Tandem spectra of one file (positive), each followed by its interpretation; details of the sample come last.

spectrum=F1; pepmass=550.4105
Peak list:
533.384 1000 C32H53O6+
455.350 398 C30H47O3+
473.361 232 C30H49O4+
191.181 208
534.390 144
397.310 143
515.374 142 C32H51O5+
499.380 130
175.096 120 C8H15O4+
189.166 118
265.178 96
203.179 85
243.156 77
456.356 74
$$$$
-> Best ion formula, uncertain: C32H56NO6+. Another ion of the same compound would help confirm this. (p = 0.61). Observed at 601 s.

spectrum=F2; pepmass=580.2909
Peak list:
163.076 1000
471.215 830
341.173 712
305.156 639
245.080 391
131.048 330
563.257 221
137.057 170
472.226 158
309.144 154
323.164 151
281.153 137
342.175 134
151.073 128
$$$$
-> Unknown. Observed at 603 s.

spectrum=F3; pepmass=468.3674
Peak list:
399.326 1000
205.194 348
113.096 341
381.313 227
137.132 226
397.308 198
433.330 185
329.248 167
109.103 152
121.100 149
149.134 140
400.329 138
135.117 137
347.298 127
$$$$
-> Ion C27H50NO5+, likely [M+NH4]+ of C27H46O5; structure open. Observed at 605 s.

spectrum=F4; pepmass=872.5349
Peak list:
335.258 1000 C21H35O3+
415.232 417 C21H35O8+
227.126 356
229.144 286 C12H21O4+
193.125 257
125.093 229
107.084 197
121.100 193
545.390 185
109.100 184 C8H13+
95.086 181 C7H11+
135.119 145
171.102 144 C9H15O3+
189.111 140
$$$$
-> Best ion formula, uncertain: C45H78NO15+. (p = 0.64). Observed at 610 s.

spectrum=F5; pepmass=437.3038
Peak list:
437.304 1000 C29H41O3+ (precursor)
165.091 697 C10H13O2+
419.292 281
205.121 255 C13H17O2+
205.156 110
201.163 104 C15H21+
109.100 99
351.235 96
121.102 90
149.131 90
231.136 82
177.164 72 C13H21+
285.221 71 C20H29O+
267.211 64 C20H27+
$$$$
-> Best ion formula, uncertain: C29H41O3+. (p = 0.83). Observed at 612 s.

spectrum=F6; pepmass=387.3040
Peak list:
370.278 1000 C21H40NO2S+
130.032 239 C5H8NOS+
371.278 187
370.326 89
131.015 71
160.044 42
$$$$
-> Best ion formula, uncertain: C21H43N2O2S+. (p = 0.52). Observed at 612 s.

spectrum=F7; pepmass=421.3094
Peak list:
165.091 1000 C10H13O2+
127.111 517 C8H15O+
205.123 499 C13H17O2+
421.308 440 C29H41O2+ (precursor)
149.023 374
109.102 252 C8H13+
137.135 232
203.178 193
121.101 182
177.091 176 C11H13O2+
81.070 162 C6H9+
95.087 149
147.117 148
161.132 119
$$$$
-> Best ion formula, uncertain: C29H41O2+. (p = 0.78). Observed at 616 s.
Chance of each structure for C29H40O2 [M+H]+: CC(C)=CCCC(C)=CC=CC(C)=CC=CC1(C)CCc2c(C)c(O)c(C)c(C)c2O1, p=0.20; not listed, p=0.80

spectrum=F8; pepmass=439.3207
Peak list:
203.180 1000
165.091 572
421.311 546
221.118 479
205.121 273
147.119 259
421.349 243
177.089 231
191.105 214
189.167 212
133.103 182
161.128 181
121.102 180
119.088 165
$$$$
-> The ion is C29H43O3+. Observed at 617 s.

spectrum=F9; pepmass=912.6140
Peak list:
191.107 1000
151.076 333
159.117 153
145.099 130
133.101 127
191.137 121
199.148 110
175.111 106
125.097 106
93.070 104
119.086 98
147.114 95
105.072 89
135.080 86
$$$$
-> Fragments with one fitting formula: 151.076 C9H11O2+, 119.086 C9H11+, 93.070 C7H9+. Observed at 618 s.

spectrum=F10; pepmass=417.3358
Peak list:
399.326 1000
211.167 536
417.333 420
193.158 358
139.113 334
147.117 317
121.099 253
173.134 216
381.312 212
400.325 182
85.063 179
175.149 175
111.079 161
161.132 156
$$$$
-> The ion is C27H45O3+. Observed at 622 s.

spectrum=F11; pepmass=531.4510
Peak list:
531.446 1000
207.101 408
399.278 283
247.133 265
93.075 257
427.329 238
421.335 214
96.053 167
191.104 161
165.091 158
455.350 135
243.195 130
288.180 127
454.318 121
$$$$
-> Unassigned. Observed at 626 s.

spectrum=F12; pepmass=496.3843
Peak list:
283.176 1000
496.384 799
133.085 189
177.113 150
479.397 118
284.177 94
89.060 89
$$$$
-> Candidate ion formulas, none certain: C25H54NO8+ 0.64. If C25H54NO8+: assigned ions: 283.176 C12H27O7+, 177.113 C8H17O4+, 89.060 C4H9O2+. Observed at 630 s.

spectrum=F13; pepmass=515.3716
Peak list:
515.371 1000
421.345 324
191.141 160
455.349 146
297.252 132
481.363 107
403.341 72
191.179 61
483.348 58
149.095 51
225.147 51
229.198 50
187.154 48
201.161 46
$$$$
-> Best ion formula, uncertain: C32H51O5+. Observed at 632 s.

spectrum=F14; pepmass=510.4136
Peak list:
159.102 1000 C8H15O3+
149.132 773
135.117 710
147.117 691
143.107 603 C8H15O2+
95.086 524 C7H11+
81.070 437 C6H9+
175.148 437
109.102 434 C8H13+
133.102 427
203.179 424
125.094 417
137.130 417
475.377 413 C30H51O4+
$$$$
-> Ion C30H56NO5+, likely [M+NH4]+ of C30H52O5; structure open. (p = 0.76). Observed at 639 s.

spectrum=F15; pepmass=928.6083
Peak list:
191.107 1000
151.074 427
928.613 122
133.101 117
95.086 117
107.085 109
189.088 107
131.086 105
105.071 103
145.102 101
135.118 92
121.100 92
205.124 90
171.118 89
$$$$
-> Fragments with one fitting formula: 145.102 C11H13+, 131.086 C10H11+, 107.085 C8H11+, 105.071 C8H9+, 95.086 C7H11+. Observed at 639 s.

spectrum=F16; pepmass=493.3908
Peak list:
109.101 1000 C8H13+
133.101 767
107.085 739 C8H11+
159.113 729
475.384 691
147.116 682
457.375 641
135.116 619
177.164 575 C13H21+
95.085 562 C7H11+
121.100 559
149.134 538
143.105 527
125.095 491 C8H13O+
$$$$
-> Best ion formula, uncertain: C30H53O5+. Another ion of the same compound would help confirm this. (p = 0.52). Observed at 639 s.

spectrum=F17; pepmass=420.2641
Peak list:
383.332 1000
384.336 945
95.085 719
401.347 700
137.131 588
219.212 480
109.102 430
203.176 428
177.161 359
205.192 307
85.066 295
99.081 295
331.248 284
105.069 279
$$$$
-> The ion is C26H34N3O2+. Another ion of the same compound would help confirm this. Observed at 647 s.

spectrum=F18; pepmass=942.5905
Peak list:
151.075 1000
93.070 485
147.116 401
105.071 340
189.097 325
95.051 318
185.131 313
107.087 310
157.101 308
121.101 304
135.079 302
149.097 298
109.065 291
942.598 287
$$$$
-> Fragments with one fitting formula: 157.101 C12H13+, 149.097 C10H13O+, 109.065 C7H9O+, 93.070 C7H9+. Observed at 648 s.

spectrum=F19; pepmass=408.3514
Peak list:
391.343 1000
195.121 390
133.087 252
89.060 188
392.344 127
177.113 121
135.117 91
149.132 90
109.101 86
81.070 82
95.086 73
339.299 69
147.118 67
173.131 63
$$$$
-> Fragments with one fitting formula: 109.101 C8H13+, 95.086 C7H11+, 89.060 C4H9O2+, 81.070 C6H9+. Observed at 648 s.

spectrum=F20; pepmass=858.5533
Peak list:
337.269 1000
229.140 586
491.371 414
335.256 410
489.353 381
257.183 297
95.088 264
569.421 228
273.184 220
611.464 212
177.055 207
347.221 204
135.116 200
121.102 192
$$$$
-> No annotation. Observed at 651 s.

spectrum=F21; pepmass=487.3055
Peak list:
165.092 1000 C10H13O2+
177.092 908
243.137 588 C16H19O2+
205.121 303
231.135 197
109.100 192 C8H13+
217.122 166 C14H17O2+
147.114 161
301.176 157
107.085 147 C8H11+
121.100 146
228.115 143 C15H16O2+•
149.099 138
191.107 137 C12H15O2+
$$$$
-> Best ion formula, uncertain: C29H43O6+. (p = 0.85). Observed at 651 s.

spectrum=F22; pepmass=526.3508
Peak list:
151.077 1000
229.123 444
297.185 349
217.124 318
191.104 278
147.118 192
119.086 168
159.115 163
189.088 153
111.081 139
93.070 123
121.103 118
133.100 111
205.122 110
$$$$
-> Best ion formula, uncertain: C32H48NO5+. A better scan would help confirm this. Observed at 651 s.

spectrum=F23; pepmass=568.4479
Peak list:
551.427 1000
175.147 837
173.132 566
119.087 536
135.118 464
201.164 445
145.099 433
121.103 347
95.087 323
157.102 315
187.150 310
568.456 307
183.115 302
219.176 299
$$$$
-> Fragments with one fitting formula: 173.132 C13H17+, 157.102 C12H13+. Observed at 652 s.

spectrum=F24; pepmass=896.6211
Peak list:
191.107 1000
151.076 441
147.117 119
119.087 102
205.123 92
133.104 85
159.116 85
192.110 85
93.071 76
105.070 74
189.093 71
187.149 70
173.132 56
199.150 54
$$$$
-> Fragments with one fitting formula: 173.132 C13H17+, 151.076 C9H11O2+, 105.070 C8H9+. Observed at 653 s.

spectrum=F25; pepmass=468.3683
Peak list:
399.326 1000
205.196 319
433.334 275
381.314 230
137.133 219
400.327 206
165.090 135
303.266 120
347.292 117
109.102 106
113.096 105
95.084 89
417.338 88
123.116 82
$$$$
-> Ion C27H50NO5+, likely [M+NH4]+ of C27H46O5; structure open. Observed at 653 s.

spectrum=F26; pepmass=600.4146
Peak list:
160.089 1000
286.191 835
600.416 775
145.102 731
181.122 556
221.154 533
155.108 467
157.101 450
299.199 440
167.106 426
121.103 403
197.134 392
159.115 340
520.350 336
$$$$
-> Fragments with one fitting formula: 157.101 C12H13+, 145.102 C11H13+. Observed at 669 s.

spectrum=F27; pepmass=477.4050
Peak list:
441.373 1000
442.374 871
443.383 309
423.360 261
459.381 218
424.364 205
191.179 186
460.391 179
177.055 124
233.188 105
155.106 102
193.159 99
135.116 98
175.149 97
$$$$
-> The ion is C29H53N2O3+. Another ion of the same compound would help confirm this. Observed at 674 s.

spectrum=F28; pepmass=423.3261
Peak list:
165.091 1000 C10H13O2+
205.121 340 C13H17O2+
423.324 319 C29H43O2+ (precursor)
203.179 229
109.100 114 C8H13+
166.094 72
179.105 58
123.118 48
189.164 40 C14H21+
$$$$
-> Best ion formula, uncertain: C29H43O2+. May be an in-source fragment. (p = 0.69). Observed at 681 s.

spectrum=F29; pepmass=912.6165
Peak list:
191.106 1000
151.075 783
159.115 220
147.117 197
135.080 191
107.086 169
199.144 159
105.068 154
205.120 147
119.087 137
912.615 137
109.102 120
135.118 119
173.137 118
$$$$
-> Fragments with one fitting formula: 109.102 C8H13+. Observed at 682 s.

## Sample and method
Source given for the study: eudicotyledons
Instrument: Maxis II q-TOF
Preparation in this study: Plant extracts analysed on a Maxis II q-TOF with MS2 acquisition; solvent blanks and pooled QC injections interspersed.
Project: Various plant parts
